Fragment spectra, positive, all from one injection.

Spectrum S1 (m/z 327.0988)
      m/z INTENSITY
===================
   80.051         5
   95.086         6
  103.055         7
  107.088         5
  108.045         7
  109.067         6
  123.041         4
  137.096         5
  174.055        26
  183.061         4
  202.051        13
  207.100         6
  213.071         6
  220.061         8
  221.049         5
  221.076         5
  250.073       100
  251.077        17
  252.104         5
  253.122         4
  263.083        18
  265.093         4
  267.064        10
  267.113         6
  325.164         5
Mass differences fit CH2O2 + H2O to 263.083. Fragments with one fitting formula: 109.067 C7H9O+, 103.055 C8H7+, 95.086 C7H11+, 80.051 C5H6N+. Retention 264 s.

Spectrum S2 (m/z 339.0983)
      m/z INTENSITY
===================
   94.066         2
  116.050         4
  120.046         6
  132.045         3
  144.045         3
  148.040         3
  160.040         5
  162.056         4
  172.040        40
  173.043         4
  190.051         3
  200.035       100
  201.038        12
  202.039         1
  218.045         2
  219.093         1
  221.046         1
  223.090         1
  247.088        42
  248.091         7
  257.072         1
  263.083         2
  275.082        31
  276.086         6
Tentative composition C18H15N2O5+. Another ion of the same compound would help confirm this. Retention 259 s.
Assigned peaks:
  120.046: C7H6NO+
  160.040: C9H6NO2+ (loss of C9H9NO3)
  172.040: C10H6NO2+ (loss of C8H9NO3)
  200.035: C11H6NO3+ (loss of C7H9NO2)
  247.088: C16H11N2O+ (loss of C2H4O4)
  275.082: C17H11N2O2+ (loss of CH2O2 + H2O)

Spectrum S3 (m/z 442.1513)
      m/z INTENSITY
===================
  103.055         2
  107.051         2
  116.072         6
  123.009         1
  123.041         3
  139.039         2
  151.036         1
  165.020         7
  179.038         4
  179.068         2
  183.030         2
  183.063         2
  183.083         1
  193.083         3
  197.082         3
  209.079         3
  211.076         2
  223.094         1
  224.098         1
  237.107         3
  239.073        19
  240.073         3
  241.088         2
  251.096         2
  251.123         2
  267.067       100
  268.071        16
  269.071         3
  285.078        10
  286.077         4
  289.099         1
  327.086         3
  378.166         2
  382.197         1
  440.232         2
Tentative composition C23H24NO8+. Retention 280 s.
Assigned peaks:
  116.072: C5H10NO2+
  165.020: C8H5O4+
  239.073: C15H11O3+
  267.067: C16H11O4+ (loss of C7H13NO4)
  285.078: C16H13O5+ (loss of C7H11NO3)

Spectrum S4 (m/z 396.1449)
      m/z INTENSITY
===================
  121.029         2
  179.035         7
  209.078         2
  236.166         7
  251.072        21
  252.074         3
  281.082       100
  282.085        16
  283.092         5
Tentative composition C22H22NO6+. Retention 285 s.
Assigned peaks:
  179.035: C9H7O4+
  251.072: C16H11O3+ (loss of C6H11NO3)
  281.082: C17H13O4+ (loss of C5H9NO2)

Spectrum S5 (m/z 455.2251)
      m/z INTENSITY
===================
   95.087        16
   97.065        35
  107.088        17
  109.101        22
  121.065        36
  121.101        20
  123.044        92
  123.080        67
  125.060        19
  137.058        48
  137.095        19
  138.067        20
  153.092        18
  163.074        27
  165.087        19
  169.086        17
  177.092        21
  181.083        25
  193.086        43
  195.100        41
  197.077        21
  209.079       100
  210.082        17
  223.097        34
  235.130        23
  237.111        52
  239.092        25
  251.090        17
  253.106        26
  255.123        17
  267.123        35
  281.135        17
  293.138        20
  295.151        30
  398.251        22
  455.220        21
Fragments with one fitting formula: 95.087 C7H11+. Retention 671 s.

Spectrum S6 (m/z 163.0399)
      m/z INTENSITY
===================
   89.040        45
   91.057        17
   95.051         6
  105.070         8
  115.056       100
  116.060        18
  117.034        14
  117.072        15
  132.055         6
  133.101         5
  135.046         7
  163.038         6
Likely formula C9H6O3 ([M+H]+, ion C9H7O3+). Retention 339 s.

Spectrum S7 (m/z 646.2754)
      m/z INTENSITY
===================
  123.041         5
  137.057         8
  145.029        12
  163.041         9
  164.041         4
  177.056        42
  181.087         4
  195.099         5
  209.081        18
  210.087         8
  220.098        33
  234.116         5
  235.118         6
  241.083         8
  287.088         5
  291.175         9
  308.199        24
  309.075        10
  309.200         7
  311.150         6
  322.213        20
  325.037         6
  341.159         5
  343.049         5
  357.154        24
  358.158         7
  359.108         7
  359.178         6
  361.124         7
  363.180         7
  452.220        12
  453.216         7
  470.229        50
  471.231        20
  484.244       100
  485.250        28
Likely formula C35H39N3O9 ([M+H]+, ion C35H40N3O9+). Retention 276 s.

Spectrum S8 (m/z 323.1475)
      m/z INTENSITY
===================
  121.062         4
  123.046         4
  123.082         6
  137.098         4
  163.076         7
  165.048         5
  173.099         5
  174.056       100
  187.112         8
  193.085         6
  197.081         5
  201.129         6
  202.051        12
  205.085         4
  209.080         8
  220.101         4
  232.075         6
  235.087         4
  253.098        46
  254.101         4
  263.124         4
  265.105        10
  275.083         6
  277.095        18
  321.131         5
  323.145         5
Tentative composition C15H24NaO6+. This spectrum alone may not be enough to confirm it. Some main peaks are unassigned, so the spectrum may be mixed. Retention 266 s.

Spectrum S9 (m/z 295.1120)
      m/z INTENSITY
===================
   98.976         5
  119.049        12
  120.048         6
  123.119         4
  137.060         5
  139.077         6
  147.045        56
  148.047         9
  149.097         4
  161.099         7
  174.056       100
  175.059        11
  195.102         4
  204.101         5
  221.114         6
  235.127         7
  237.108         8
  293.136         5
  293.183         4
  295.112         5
Candidate ion formulas, none certain: C14H19N2O3S+ 0.62. Top candidate: [M+H]+ of C14H18N2O3S. Assuming C14H19N2O3S+: fragments: 237.108 C12H17N2OS+, 195.102 C11H15O3+, 174.056 C10H8NO2+, 147.045 C9H7O2+, 139.077 C8H11O2+, 137.060 C8H9O2+, 120.048 C4H10NOS+, 119.049 C8H7O+. Retention 289 s.

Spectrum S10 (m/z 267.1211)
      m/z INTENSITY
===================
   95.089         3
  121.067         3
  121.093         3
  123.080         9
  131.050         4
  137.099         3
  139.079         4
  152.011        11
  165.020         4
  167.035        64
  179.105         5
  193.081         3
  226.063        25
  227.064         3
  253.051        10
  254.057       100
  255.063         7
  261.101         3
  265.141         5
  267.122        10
Tentative composition C12H20NaO5+. This spectrum alone may not be enough to confirm it. Some main peaks are unassigned, so the spectrum may be mixed. Retention 300 s.

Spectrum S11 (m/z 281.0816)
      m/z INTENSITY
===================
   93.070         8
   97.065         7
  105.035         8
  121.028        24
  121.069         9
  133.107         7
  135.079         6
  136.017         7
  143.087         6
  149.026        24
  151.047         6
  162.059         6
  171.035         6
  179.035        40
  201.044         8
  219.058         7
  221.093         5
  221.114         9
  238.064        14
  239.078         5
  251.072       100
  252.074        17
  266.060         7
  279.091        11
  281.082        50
Tentative composition C17H13O4+. Retention 285 s.
Assigned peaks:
  105.035: C7H5O+ (loss of C10H8O3)
  179.035: C9H7O4+ (loss of C8H6)
  238.064: C15H10O3+•
  251.072: C16H11O3+ (loss of CH2O)
  281.082: C17H13O4+ (precursor)

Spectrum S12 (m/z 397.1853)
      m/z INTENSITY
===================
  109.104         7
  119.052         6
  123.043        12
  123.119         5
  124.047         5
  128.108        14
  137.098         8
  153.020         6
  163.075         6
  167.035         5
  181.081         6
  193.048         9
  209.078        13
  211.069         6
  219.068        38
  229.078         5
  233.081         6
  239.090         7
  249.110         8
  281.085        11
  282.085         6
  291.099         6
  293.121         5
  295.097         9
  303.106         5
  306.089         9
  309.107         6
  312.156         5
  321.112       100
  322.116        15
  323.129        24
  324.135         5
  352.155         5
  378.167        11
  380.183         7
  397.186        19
Fragments with one fitting formula: 137.098 C9H13O+, 128.108 C7H14NO+. Retention 299 s.

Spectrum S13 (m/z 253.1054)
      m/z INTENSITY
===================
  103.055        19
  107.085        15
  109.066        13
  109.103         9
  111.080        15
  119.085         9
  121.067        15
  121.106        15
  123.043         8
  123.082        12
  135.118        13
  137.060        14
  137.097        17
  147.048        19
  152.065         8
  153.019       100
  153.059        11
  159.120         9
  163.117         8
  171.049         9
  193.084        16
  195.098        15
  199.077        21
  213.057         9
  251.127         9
Tentative composition C11H18NaO5+. This spectrum alone may not be enough to confirm it. Retention 349 s.

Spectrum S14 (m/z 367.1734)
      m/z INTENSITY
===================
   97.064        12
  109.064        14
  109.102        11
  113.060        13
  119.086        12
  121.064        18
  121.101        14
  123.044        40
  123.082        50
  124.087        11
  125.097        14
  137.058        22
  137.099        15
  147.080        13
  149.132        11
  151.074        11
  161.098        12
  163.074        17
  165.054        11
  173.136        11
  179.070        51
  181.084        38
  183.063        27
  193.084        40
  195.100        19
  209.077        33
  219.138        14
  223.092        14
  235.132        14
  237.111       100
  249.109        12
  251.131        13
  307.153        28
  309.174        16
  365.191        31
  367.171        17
Tentative composition C17H28NaO7+. This spectrum alone may not be enough to confirm it. Retention 649 s.
Assigned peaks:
  97.064: C4H10NaO+
  109.064: C7H9O+
  109.102: C8H13+
  113.060: C6H9O2+
  119.086: C9H11+
  121.064: C6H10NaO+
  121.101: C9H13+
  123.044: C7H7O2+
  123.082: C8H11O+
  125.097: C8H13O+
  137.058: C6H10NaO2+
  147.080: C10H11O+
  151.074: C7H12NaO2+
  161.098: C11H13O+
  163.074: C8H12NaO2+
  165.054: C7H10NaO3+
  179.070: C8H12NaO3+ (loss of C9H16O4)
  181.084: C8H14NaO3+ (loss of C9H14O4)
  183.063: C7H12NaO4+ (loss of C10H16O3)
  193.084: C9H14NaO3+ (loss of C8H14O4)
  195.100: C9H16NaO3+ (loss of C8H12O4)
  235.132: C12H20NaO3+ (loss of C5H8O4)
  237.111: C11H18NaO4+ (loss of C6H10O3)
  307.153: C15H24NaO5+ (loss of C2H4O2)
  367.171: C17H28NaO7+ (precursor)

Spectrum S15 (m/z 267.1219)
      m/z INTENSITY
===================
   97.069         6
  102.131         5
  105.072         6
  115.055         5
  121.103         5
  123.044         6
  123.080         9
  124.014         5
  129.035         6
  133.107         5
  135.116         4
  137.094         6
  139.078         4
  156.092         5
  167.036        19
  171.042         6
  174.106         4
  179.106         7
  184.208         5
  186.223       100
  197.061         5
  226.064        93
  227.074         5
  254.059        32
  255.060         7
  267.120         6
Tentative composition C14H19O5+. This spectrum alone may not be enough to confirm it. Some main peaks are unassigned, so the spectrum may be mixed. Retention 404 s.

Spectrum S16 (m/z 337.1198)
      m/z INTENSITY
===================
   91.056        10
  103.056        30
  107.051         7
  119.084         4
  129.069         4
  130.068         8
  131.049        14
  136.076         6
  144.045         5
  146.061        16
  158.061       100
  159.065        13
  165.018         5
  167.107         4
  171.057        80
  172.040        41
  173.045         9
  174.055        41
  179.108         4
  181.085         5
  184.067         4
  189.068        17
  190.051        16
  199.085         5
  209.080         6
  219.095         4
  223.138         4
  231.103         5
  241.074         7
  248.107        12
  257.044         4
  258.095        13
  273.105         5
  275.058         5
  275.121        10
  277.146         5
Likely formula C19H16N2O4 ([M+H]+, ion C19H17N2O4+). Retention 271 s.
Assigned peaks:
  91.056: C7H7+
  103.056: C8H7+
  136.076: C8H10NO+
  144.045: C9H6NO+ (loss of C10H11NO3)
  146.061: C9H8NO+ (loss of C10H9NO3)
  158.061: C10H8NO+ (loss of C9H9NO3)
  171.057: C10H7N2O+ (loss of C9H10O3)
  172.040: C10H6NO2+ (loss of C9H11NO2)
  174.055: C10H8NO2+ (loss of C9H9NO2)
  189.068: C10H9N2O2+ (loss of C9H8O2)
  190.051: C10H8NO3+ (loss of C9H9NO)
  273.105: C18H13N2O+ (loss of CH2O2 + H2O)
  275.121: C18H15N2O+ (loss of CH2O3)

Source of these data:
Source given for the study: food metagenome
Mass spectrometer: maXis
Sample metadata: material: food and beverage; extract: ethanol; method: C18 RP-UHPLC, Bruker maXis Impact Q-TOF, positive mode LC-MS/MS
Dataset: Global Foodomics dataset 3500
Tags: food
